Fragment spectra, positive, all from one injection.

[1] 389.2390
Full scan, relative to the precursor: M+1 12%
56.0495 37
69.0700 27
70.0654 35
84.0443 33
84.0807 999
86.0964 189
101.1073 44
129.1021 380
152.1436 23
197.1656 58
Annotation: Tentatively Lys-Ile-Glu, CCC(C)C(NC(=O)C(N)CCCCN)C(=O)NC(CCC(=O)O)C(=O)O or a related isomer (C17H32N4O6, [M+H]+). Class: Polypeptides. Confidence 0.51. Retention time: 12.0 min. CE 50.
Annotated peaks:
  m/z 197.1656 C11H21N2O+ loss of C6H12N2O5
  m/z 129.1021 C6H13N2O+
  m/z 101.1073 C5H13N2+
  m/z 86.0964 C5H12N+
  m/z 84.0807 C5H10N+
Structure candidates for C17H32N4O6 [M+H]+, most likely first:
  Lys-Ile-Glu, CCC(C)C(NC(=O)C(N)CCCCN)C(=O)NC(CCC(=O)O)C(=O)O, p=0.30
  Lys-Leu-Glu, CC(C)CC(NC(=O)C(N)CCCCN)C(=O)NC(CCC(=O)O)C(=O)O, p=0.11
  other, p=0.59

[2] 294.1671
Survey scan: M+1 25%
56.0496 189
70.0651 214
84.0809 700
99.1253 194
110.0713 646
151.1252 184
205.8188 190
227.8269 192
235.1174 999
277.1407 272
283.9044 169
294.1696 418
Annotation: Ion C12H20N7O2+, likely [M+H]+ of C12H19N7O2; structure open. This scan alone may not settle the call. Confidence 0.90. Retention time: 12.0 min. CE 50.
Annotated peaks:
  m/z 294.1696 C12H20N7O2+ precursor
  m/z 277.1407 C12H17N6O2+ loss of NH3
  m/z 235.1174 C9H13N7O+•
  m/z 110.0713 C5H8N3+ loss of C7H12N4O2
  m/z 84.0809 C5H10N+
  m/z 70.0651 C4H8N+
  m/z 56.0496 C3H6N+

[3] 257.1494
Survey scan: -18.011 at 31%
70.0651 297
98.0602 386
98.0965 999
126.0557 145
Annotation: Ion C12H21N2O4+, likely [M+H]+ of C12H20N2O4; structure open. Class: Carboxylic acids and derivatives. Confidence 0.89. Retention time: 12.0 min. CE 50.
Annotated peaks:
  m/z 126.0557 C6H8NO2+ loss of C6H13NO2
  m/z 98.0965 C6H12N+ loss of C6H9NO4
  m/z 98.0602 C5H8NO+ loss of C7H13NO3
  m/z 70.0651 C4H8N+ loss of C8H13NO4

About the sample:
Source: Escherichia coli
Instrument: Thermo Orbitrap Exploris 240
Material: culture supernatant
Treatment: untreated growth control
Time: 4 h
Strain: clinical isolate
Dataset: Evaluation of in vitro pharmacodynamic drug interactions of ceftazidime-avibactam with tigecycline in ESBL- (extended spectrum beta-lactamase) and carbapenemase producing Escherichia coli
